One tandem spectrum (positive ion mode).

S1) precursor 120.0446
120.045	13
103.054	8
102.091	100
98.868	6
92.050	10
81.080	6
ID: Fragments with one fitting formula: 92.050 C6H6N+. Eluted at 5.4 min.

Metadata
Mass spectrometer: Q Exactive Plus
Sample metadata: state: NC; setting: city: Durham; method: C18 reverse phase, positive mode, Q Exactive Plus; extract: methanol/dichloromethane/ethyl acetate/acetonitrile 1:1:1:1; material: backyard soil
Data set: Universtiy of Oklahoma USA soils 2019
